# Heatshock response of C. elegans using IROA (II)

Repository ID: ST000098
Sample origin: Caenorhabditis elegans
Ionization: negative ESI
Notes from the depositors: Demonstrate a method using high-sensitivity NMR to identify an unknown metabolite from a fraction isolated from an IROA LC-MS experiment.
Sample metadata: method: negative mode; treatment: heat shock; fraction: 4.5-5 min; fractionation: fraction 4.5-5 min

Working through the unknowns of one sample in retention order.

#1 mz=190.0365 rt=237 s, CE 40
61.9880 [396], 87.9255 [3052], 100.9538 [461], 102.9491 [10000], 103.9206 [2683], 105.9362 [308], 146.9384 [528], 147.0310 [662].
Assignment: Reads as inorganic or metal-containing ion. (p = 0.65)

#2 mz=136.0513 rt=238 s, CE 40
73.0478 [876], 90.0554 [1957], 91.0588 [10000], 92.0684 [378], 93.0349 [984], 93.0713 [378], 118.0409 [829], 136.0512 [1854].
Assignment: Ion formula probably C6H6N3O-. Much of the strong signal is not assigned to this ion.

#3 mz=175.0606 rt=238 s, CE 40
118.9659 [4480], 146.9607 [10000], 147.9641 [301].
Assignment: The ion is C7H11O5-. A better scan would help confirm this. Much of the strong signal is not assigned to this ion. The spectrum may be mixed.

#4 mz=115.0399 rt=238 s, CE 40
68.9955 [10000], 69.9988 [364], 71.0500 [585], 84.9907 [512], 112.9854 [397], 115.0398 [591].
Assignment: Likely formula C5H8O3 ([M-H]-, ion C5H7O3-). Much of the strong signal is not assigned to this ion.

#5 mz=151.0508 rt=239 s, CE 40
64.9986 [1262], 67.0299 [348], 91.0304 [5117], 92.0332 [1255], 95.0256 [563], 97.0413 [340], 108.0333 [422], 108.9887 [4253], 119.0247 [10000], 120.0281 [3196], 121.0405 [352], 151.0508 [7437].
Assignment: Neutral losses: CH4O to 119.0247, C2H4O2 to 91.0304.

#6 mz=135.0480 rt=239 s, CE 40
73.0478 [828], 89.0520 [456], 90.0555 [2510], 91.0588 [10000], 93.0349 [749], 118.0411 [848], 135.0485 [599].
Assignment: Neutral losses: CO2 to 91.0588.

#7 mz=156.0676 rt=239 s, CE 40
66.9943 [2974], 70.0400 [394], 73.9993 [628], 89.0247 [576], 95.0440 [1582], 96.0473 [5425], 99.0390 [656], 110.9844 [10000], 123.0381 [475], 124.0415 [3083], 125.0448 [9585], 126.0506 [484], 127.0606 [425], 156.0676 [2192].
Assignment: Neutral losses: CH4O to 124.0415, C2H4O2 to 96.0473.

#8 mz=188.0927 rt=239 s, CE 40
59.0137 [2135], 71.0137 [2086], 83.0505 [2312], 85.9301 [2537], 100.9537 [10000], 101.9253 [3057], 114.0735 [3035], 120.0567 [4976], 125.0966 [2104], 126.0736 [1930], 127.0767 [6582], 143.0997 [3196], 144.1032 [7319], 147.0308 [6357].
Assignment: Neutral losses: CO2 to 144.1032.

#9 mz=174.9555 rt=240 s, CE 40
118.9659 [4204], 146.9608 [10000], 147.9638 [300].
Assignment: Likely calcium adduct ion: CaC3H3O6-. (p = 0.89)

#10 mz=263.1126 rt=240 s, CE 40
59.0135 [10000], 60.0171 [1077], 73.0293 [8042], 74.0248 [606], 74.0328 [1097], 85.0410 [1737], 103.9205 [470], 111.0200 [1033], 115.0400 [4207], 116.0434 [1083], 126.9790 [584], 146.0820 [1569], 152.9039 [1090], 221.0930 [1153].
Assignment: Unknown.

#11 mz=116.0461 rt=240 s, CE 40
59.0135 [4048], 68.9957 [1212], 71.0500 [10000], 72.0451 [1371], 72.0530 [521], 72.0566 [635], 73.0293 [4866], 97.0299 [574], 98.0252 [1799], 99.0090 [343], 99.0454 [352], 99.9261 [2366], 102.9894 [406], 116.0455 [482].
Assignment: No confident match or formula. The spectrum may be mixed.

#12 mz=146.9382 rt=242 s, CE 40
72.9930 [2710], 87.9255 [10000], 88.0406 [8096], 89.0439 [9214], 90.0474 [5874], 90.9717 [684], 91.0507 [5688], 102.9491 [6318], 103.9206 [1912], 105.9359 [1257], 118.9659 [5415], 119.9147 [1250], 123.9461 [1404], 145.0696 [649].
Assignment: Reads as inorganic or metal-containing ion. A better scan would help confirm this. (p = 0.78)

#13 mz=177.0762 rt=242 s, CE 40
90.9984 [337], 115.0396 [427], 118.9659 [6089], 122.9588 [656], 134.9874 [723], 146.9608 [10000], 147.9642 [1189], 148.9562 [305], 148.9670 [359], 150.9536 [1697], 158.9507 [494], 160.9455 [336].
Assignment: Ion formula probably C7H13O5-. Another ion of the same compound would help confirm this. Much of the strong signal is not assigned to this ion. The spectrum may be mixed.

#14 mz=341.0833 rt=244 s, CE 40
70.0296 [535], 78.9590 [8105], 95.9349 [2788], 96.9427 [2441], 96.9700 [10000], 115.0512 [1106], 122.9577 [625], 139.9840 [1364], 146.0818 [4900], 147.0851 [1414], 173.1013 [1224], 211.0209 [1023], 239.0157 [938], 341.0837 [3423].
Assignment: Unassigned.

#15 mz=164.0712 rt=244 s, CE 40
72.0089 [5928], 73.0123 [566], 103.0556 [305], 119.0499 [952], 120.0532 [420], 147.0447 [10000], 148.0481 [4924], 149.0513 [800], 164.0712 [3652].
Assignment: Neutral losses: NH3 to 147.0447.

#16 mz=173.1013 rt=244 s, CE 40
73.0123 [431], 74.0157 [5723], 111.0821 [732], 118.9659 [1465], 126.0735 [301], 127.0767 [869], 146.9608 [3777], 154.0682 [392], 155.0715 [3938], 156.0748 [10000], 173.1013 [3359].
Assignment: Reads as inorganic or metal-containing ion. A better scan would help confirm this. (p = 0.78)

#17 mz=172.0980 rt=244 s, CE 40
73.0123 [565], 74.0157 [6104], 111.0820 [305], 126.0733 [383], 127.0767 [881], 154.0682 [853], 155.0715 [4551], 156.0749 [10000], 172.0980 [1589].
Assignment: Neutral losses: NH3 to 155.0715.

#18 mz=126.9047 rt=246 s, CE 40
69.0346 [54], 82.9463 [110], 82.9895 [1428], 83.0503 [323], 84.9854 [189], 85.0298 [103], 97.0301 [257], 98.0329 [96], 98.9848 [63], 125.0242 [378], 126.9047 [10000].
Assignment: Not annotated.

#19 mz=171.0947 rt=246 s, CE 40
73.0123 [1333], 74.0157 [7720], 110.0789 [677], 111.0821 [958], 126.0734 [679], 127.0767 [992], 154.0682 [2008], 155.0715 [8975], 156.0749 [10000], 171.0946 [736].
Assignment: Neutral losses: NH3 to 154.0682.

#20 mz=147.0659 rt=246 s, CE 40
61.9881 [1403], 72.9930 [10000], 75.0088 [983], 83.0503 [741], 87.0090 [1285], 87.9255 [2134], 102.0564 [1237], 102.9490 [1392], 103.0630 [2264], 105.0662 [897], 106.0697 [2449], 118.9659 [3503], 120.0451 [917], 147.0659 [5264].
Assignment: The ion is C6H11O4-. The spectrum may be mixed.

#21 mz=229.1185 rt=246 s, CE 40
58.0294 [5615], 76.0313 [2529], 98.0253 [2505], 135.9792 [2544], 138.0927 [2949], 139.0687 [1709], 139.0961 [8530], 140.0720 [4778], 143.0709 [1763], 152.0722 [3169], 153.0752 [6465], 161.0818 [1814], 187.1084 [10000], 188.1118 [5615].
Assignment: Neutral losses: C2H2O to 187.1084.

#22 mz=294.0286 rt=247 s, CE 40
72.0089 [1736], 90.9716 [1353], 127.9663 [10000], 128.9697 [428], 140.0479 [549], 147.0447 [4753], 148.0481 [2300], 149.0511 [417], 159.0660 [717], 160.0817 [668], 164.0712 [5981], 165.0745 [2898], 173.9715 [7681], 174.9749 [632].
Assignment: No confident match or formula.

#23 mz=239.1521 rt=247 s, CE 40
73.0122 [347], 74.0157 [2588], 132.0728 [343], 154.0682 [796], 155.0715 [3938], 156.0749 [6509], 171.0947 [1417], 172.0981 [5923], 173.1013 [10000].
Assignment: No annotation. The spectrum may be mixed.

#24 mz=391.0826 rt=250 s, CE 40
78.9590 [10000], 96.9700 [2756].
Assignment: Reads as inorganic or metal-containing ion. (p = 0.80)

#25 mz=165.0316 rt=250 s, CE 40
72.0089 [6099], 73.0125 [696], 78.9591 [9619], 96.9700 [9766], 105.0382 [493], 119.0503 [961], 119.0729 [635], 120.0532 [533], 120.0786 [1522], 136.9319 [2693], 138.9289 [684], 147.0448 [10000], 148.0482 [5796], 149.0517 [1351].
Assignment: Neutral losses: C5H8 to 96.9700. The spectrum may be mixed.

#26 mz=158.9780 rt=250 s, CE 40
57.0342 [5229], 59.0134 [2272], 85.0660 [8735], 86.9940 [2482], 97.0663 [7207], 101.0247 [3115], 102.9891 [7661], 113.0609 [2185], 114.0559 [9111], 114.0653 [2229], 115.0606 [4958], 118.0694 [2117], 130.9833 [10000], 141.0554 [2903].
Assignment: Neutral losses: CO to 130.9833. The spectrum may be mixed.

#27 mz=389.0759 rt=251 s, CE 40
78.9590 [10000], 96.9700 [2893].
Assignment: Reads as inorganic or metal-containing ion. (p = 0.80)

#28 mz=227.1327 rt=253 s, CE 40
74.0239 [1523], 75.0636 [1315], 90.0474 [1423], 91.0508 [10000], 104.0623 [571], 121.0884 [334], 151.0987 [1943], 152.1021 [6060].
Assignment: Neutral losses: C2H5NO2 to 152.1021.

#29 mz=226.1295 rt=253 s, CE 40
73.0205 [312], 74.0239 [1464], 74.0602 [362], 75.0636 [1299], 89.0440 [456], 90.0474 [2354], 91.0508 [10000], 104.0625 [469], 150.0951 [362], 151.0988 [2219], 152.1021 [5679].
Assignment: Neutral losses: C2H5NO2 to 151.0988.
